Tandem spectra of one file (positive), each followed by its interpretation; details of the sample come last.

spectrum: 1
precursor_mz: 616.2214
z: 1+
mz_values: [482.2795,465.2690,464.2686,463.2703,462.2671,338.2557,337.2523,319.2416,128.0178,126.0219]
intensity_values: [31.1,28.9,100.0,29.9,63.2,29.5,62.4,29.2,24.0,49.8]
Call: Ion C26H43NNaO10S2+, likely [M+Na]+ of C26H43NO10S2; structure open. A better scan would help confirm this. RT 3.0 min.

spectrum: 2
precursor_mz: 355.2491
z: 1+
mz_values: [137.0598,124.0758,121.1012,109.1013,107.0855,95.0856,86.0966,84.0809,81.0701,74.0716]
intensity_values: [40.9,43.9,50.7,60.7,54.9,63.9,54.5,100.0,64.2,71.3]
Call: Candidate ion formulas, none certain: C19H36N2O2P+, score 0.16. Low-mass fragments fit 84.0809 C5H10N+, 81.0701 C6H9+, 74.0716 C2H8N3+. RT 2.8 min.

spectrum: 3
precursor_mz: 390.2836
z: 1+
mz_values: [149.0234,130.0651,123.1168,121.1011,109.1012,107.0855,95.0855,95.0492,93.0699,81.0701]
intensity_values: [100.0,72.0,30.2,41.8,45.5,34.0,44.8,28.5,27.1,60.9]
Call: Fragments: 149.0234 C8H5O3+, 109.1012 C8H13+, 95.0855 C7H11+, 81.0701 C6H9+. Ion formula probably C20H40NO6+. RT 3.0 min.

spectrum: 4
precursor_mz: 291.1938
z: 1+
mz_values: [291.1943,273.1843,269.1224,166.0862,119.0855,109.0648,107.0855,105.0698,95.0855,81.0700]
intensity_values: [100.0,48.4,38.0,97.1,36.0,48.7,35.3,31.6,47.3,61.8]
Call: Losses from the precursor: H2O to 273.1843. Low-mass fragments fit 119.0855 C9H11+, 95.0855 C7H11+, 81.0700 C6H9+. RT 3.0 min.

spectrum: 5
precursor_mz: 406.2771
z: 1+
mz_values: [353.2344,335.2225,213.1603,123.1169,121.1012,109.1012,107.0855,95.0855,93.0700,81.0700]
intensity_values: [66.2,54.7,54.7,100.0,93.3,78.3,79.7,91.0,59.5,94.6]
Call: Ion formula probably C20H40NO7+. A better scan would help confirm this. RT 2.9 min.

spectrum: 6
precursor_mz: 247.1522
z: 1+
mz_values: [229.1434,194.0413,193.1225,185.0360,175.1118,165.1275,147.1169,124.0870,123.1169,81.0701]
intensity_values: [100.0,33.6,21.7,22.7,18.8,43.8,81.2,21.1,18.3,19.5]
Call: Main product ions: 229.1434 C12H21O4+, 165.1275 C11H17O+, 147.1169 C11H15+. Ion C12H23O5+, likely [M+H]+ of C12H22O5; structure open. RT 2.9 min.

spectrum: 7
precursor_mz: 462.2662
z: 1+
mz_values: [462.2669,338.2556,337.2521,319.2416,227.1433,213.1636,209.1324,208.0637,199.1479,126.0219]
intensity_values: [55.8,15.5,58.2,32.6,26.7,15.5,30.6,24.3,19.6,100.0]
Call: Peaks explained: 337.2521 C24H33O+, 319.2416 C24H31+, 227.1433 C16H19O+, 209.1324 C16H17+, 208.0637 C7H14NO4S+, 126.0219 C2H8NO3S+. Ion formula probably C26H40NO4S+. RT 3.0 min.

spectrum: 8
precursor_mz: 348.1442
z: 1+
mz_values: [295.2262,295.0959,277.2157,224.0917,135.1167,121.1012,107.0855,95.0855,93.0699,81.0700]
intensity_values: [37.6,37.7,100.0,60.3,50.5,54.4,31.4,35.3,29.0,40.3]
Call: Fragment formulas: 295.0959 C18H15O4+, 224.0917 C11H14NO4+, 135.1167 C10H15+, 107.0855 C8H11+, 95.0855 C7H11+, 81.0700 C6H9+. Ion formula probably C18H22NO6+. RT 2.9 min.

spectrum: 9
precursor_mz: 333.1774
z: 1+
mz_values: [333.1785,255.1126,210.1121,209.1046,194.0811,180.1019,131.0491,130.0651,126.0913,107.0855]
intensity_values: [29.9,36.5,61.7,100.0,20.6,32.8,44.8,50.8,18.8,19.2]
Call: Low-mass fragments fit 130.0651 C9H8N+, 107.0855 C8H11+. RT 2.9 min.

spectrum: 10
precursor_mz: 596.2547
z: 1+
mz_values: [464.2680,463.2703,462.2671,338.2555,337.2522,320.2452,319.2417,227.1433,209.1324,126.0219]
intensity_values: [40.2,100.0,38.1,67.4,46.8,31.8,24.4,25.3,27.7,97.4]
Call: Assigned ions: 463.2703 C23H43O7S+, 126.0219 C2H8NO3S+. [M+H]+ of C26H45NO10S2; a weak lead is 3-Sulfocholyltaurine, CC(CCC(=O)NCCS(=O)(=O)O)C1CCC2C3C(O)CC4CC(OS(=O)(=O)O)CCC4(C)C3CC(O)C12C or something close to it. RT 3.0 min.
Ranked candidates for C26H45NO10S2 [M+H]+: 3-Sulfocholyltaurine, CC(CCC(=O)NCCS(=O)(=O)O)C1CCC2C3C(O)CC4CC(OS(=O)(=O)O)CCC4(C)C3CC(O)C12C (40%); CC(CCC(=O)NCCS(=O)(=O)O)C1CCC2C3C(OS(=O)(=O)O)CC4CC(O)CCC4(C)C3CC(O)C12C (13%); CC(CCC(=O)NCCS(=O)(=O)O)C1CCC2C3C(OS(=O)(=O)O)C(O)C4CC(O)CCC4(C)C3CCC12C (6%); other (41%)

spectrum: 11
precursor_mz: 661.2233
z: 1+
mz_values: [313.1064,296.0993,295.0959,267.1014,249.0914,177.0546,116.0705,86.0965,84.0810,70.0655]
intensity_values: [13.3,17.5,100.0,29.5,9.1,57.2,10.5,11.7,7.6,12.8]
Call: Low-mass fragments fit 116.0705 C5H10NO2+, 86.0965 C5H12N+, 70.0655 C4H8N+. RT 2.9 min.

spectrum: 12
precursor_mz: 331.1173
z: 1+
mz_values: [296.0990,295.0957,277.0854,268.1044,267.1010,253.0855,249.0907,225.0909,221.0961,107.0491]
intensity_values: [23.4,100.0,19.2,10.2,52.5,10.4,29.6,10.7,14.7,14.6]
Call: Peaks explained: 295.0957 C18H15O4+, 277.0854 C18H13O3+, 267.1010 C17H15O3+, 249.0907 C17H13O2+, 221.0961 C16H13O+, 107.0491 C7H7O+. Ion C18H19O6+, likely [M+H]+ of C18H18O6; structure open. RT 2.9 min.
Ranked candidates for C18H18O6 [M+H]+: O=C(O)CCc1ccc(O)c(-c2cc(CCC(=O)O)ccc2O)c1 (26%); O=C(O)CCc1ccc(Oc2cc(CCC(=O)O)ccc2O)cc1 (8%); other (66%)

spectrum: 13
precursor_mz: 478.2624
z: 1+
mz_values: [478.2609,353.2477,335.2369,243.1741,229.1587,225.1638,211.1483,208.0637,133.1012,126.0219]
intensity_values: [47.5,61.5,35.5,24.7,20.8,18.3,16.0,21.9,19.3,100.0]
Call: Peaks explained: 353.2477 C24H33O2+, 335.2369 C24H31O+, 243.1741 C17H23O+, 229.1587 C16H21O+, 208.0637 C7H14NO4S+, 126.0219 C2H8NO3S+. Ion C26H40NO5S+, likely [M+H-2H2O]+ of C26H43NO7S; structure open. Likely class: Steroids and steroid derivatives. RT 2.9 min.
Ranked candidates: CC(CCC(=O)NCCS(=O)(=O)O)C1CCC2C3C=CC4CC(=O)CCC4(C)C3CC(O)C12C as [M+H-H2O]+ (in silico) (7%); CC(CCC(=O)NCCS(=O)(=O)O)C1CCC2=C3CCC4CC(=O)CCC4(C)C3C=CC21C as [M+H]+ (in silico) (4%); other (89%)

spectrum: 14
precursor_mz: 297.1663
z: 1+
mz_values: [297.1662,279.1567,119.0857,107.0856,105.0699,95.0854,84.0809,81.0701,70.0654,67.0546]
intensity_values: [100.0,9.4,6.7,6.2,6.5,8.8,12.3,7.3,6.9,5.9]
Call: Candidate ion formulas, none certain: C11H25N2O7+, score 0.71. If right, neutral C11H24N2O7, [M+H]+. If C11H25N2O7+: assigned ions: 279.1567 C11H23N2O6+, 95.0854 C7H11+, 84.0809 C5H10N+, 81.0701 C6H9+. Losses from the precursor: H2O to 279.1567. RT 2.8 min.

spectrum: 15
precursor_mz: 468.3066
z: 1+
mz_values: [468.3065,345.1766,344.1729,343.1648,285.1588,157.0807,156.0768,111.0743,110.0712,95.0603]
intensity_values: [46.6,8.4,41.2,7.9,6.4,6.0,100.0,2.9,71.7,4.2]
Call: Ion C24H42N3O6+, likely [M+H]+ of C24H41N3O6; structure open. A better scan would help confirm this. RT 3.1 min.
Ranked candidates for C24H41N3O6 [M+H]+: CCCCCCCCC1OOC(CCCCCCCC(=O)NC(Cc2cnc[nH]2)C(=O)O)O1 (in silico) (10%); other (90%)

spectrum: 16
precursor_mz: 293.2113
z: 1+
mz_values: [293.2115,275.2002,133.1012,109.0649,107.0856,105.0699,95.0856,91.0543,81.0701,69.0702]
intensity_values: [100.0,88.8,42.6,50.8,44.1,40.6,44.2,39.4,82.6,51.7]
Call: The ion is C18H29O3+. A better scan would help confirm this. RT 2.9 min.

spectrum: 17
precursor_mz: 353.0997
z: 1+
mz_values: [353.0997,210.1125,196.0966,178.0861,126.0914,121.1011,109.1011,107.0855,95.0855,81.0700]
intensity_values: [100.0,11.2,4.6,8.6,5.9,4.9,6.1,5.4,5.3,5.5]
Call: Candidate ion formulas, none certain: C12H21N2O8S+, score 0.13. Low-mass fragments fit 109.1011 C8H13+, 107.0855 C8H11+, 81.0700 C6H9+. RT 2.9 min.

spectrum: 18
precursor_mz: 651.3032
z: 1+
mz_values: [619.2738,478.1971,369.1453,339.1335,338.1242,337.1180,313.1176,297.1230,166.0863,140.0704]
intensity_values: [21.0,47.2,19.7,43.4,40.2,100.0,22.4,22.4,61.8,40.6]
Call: Fragments: 478.1971 C26H28N3O6+, 339.1335 C19H19N2O4+, 337.1180 C19H17N2O4+, 166.0863 C9H12NO2+. Ion C34H43N4O9+, likely [M+H]+ of C34H42N4O9; structure open. RT 2.9 min.

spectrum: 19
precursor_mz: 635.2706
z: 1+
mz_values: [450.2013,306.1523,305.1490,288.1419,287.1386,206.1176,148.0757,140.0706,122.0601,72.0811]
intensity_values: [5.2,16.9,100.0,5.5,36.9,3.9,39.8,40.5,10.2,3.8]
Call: Ion C33H39N4O9+, likely [M+H]+ of C33H38N4O9; structure open. A better scan would help confirm this. RT 2.8 min.

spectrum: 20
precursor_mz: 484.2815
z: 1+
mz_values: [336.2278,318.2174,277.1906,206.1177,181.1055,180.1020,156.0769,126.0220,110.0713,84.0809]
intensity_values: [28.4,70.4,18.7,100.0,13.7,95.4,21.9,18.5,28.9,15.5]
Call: [M+H]+ of C27H37N3O5; best candidate, uncertain: CC(=O)NCCCCN(CCCNC(=O)CCc1ccc(O)cc1)C(=O)CCc1ccc(O)cc1. A better scan would help confirm this. RT 2.8 min.
Ranked candidates for C27H37N3O5 [M+H]+: CC(=O)NCCCCN(CCCNC(=O)CCc1ccc(O)cc1)C(=O)CCc1ccc(O)cc1 (59%); other (41%)

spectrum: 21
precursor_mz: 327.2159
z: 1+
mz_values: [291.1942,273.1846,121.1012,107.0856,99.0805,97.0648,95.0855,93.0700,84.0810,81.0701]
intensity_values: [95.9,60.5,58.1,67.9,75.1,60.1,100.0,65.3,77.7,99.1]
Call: Losses from the precursor: 2 H2O to 291.1942, 3 H2O to 273.1846. Low-mass fragments fit 95.0855 C7H11+, 84.0810 C5H10N+, 81.0701 C6H9+. RT 2.9 min.

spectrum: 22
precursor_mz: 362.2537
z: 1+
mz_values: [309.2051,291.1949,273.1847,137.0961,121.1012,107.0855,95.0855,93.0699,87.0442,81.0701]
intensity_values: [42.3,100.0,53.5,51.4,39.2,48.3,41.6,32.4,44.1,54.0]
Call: Fragments: 291.1949 C18H27O3+, 273.1847 C18H25O2+, 137.0961 C9H13O+, 81.0701 C6H9+. [M+NH4]+ of C18H32O6; a weak lead is delta14-9-PhytoF, CCC(O)C=CC(O)C1CC(O)C(CCCCCCCC(=O)O)O1 or something close to it. RT 2.9 min.
Ranked candidates for C18H32O6 [M+NH4]+: delta14-10-PhytoF, CCC(O)C=CC1OC(C(O)CCCCCCCC(=O)O)CC1O (13%); delta14-9-PhytoF, CCC(O)C=CC(O)C1CC(O)C(CCCCCCCC(=O)O)O1 (9%); delta10-13-PhytoF, CCC1OC(C(O)C=CC(O)CCCCCCCC(=O)O)CC1O (4%); FA 18:2+4O, CCC(O)C1CC(O)C(C=CC(O)CCCCCCCC(=O)O)O1 (4%); other (70%)

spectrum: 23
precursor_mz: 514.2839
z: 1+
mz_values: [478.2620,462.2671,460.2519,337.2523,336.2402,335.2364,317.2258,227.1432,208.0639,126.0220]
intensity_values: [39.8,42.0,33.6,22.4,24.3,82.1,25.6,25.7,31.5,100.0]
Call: Main product ions: 478.2620 C26H40NO5S+, 460.2519 C26H38NO4S+, 335.2364 C24H31O+, 227.1432 C16H19O+, 208.0639 C7H14NO4S+, 126.0220 C2H8NO3S+. [M+H]+ of C26H43NO7S; best candidate, uncertain: 7-oxo-taurodeoxycholate, CC(CCC(=O)NCCS(=O)(=O)O)C1CCC2C3C(=O)CC4CC(O)CCC4(C)C3CC(O)C12C. Likely class: Steroids and steroid derivatives. RT 3.0 min.
Ranked candidates for C26H43NO7S [M+H]+: 7-oxo-taurodeoxycholate, CC(CCC(=O)NCCS(=O)(=O)O)C1CCC2C3C(=O)CC4CC(O)CCC4(C)C3CC(O)C12C (52%); other (48%)

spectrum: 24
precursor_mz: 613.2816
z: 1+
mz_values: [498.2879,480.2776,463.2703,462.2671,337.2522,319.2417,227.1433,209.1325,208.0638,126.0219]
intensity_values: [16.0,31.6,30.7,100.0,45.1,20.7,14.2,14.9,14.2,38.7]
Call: Main product ions: 498.2879 C23H48NO6S2+, 208.0638 C7H14NO4S+, 126.0219 C2H8NO3S+. [M+NH4]+ of C26H45NO10S2; a weak lead is 3-Sulfocholyltaurine, CC(CCC(=O)NCCS(=O)(=O)O)C1CCC2C3C(O)CC4CC(OS(=O)(=O)O)CCC4(C)C3CC(O)C12C or something close to it. RT 3.0 min.
Ranked candidates for C26H45NO10S2 [M+NH4]+: 3-Sulfocholyltaurine, CC(CCC(=O)NCCS(=O)(=O)O)C1CCC2C3C(O)CC4CC(OS(=O)(=O)O)CCC4(C)C3CC(O)C12C (28%); CC(CCC(=O)NCCS(=O)(=O)O)C1CCC2C3C(OS(=O)(=O)O)CC4CC(O)CCC4(C)C3CC(O)C12C (14%); CC(CCC(=O)NCCS(=O)(=O)O)C1CCC2C3C(O)CC4CC(O)CCC4(C)C3CC(OS(=O)(=O)O)C12C (in silico) (3%); other (55%)

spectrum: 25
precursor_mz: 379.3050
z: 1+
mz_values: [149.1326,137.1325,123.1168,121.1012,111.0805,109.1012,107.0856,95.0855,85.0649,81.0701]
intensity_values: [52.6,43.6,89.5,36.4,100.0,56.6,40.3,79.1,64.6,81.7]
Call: Low-mass fragments fit 123.1168 C9H15+, 95.0855 C7H11+, 81.0701 C6H9+. RT 2.8 min.

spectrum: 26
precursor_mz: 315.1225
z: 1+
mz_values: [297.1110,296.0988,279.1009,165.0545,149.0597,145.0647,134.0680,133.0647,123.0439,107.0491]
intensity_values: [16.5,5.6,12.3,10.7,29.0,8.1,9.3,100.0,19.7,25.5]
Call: Assigned ions: 149.0597 C9H9O2+, 133.0647 C9H9O+, 123.0439 C7H7O2+, 107.0491 C7H7O+. [M+H]+ of C18H18O5; a weak lead is 6-Hydroxyenterolactone, O=C1OCC(Cc2cccc(O)c2)C1Cc1cc(O)ccc1O or something close to it. Likely class: Furanoid lignans. RT 3.0 min.
Ranked candidates for C18H18O5 [M+H]+: 5-Hydroxyenterolactone, O=C1OCC(Cc2cccc(O)c2)C1Cc1cc(O)cc(O)c1 (26%); 4'-Hydroxyenterolactone, O=C1OCC(Cc2ccc(O)c(O)c2)C1Cc1cccc(O)c1 (10%); 4-Hydroxyenterolactone, O=C1OCC(Cc2cccc(O)c2)C1Cc1ccc(O)c(O)c1 (8%); 6'-Hydroxyenterolactone, O=C1OCC(Cc2cc(O)ccc2O)C1Cc1cccc(O)c1 (4%); 6-Hydroxyenterolactone, O=C1OCC(Cc2cccc(O)c2)C1Cc1cc(O)ccc1O (4%); other (48%)

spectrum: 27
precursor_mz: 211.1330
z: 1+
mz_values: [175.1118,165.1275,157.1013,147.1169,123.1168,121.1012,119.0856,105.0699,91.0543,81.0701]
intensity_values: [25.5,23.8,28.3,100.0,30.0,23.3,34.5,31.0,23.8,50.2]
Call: Main product ions: 157.1013 C12H13+, 147.1169 C11H15+, 123.1168 C9H15+, 119.0856 C9H11+, 105.0699 C8H9+, 81.0701 C6H9+. A weak lead: FA 12:2;O2, C12H20O4, [M+H-H2O]+. RT 2.8 min.

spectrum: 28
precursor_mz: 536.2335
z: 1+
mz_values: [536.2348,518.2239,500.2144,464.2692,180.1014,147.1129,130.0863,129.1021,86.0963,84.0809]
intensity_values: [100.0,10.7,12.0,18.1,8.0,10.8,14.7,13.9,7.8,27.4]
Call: Losses from the precursor: H2O to 518.2239, 2 H2O to 500.2144. Low-mass fragments fit 86.0963 C5H12N+, 84.0809 C5H10N+. RT 3.1 min.

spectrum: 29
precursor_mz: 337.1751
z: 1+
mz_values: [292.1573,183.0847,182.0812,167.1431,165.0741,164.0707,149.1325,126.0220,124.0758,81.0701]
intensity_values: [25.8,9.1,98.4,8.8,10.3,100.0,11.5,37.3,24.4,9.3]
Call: Ion formula probably C17H25N2O5+. A better scan would help confirm this. RT 2.8 min.

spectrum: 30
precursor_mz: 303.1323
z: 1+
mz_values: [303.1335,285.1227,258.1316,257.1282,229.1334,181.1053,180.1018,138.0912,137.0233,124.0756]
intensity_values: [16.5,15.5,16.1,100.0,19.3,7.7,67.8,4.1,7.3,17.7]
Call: Peaks explained: 285.1227 C16H17N2O3+, 257.1282 C15H17N2O2+, 229.1334 C14H17N2O+, 180.1018 C10H14NO2+, 137.0233 C7H5O3+, 124.0756 C7H10NO+. Ion C16H19N2O4+, likely [M+H]+ of C16H18N2O4; structure open. RT 3.0 min.

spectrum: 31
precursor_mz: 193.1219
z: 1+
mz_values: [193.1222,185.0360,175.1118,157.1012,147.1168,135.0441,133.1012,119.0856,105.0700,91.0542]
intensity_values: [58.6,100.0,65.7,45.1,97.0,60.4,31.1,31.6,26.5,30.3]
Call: Fragments: 175.1118 C12H15O+, 157.1012 C12H13+, 147.1168 C11H15+, 135.0441 C8H7O2+, 119.0856 C9H11+, 91.0542 C7H7+. The ion is C12H17O2+. RT 2.8 min.

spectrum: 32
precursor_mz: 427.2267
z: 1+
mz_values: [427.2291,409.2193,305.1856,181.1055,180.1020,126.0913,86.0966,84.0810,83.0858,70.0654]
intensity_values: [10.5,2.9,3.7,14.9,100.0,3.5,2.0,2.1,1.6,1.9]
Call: Candidate ion formulas, none certain: C21H35N2O5S+, score 0.26. RT 2.8 min.

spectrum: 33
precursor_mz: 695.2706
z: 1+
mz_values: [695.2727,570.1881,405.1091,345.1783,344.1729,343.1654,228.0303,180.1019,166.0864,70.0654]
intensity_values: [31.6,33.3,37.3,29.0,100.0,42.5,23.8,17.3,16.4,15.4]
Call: Low-mass fragments fit 70.0654 C4H8N+. RT 2.8 min.

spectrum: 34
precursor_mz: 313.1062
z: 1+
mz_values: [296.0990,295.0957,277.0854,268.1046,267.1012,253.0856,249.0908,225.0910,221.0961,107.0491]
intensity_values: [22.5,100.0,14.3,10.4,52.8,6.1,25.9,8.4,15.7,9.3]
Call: Assigned ions: 295.0957 C18H15O4+, 267.1012 C17H15O3+, 249.0908 C17H13O2+, 221.0961 C16H13O+. Ion C18H17O5+, likely [M+H]+ of C18H16O5; structure open. RT 2.9 min.

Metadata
Source: Mus musculus
Instrument: Q Exactive
Study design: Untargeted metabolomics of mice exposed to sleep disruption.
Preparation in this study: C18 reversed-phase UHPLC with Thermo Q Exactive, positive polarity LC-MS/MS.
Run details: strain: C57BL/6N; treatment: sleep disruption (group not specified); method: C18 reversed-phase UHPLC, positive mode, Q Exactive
Title: ONR MouseStudy
Tags: Sleep disruption
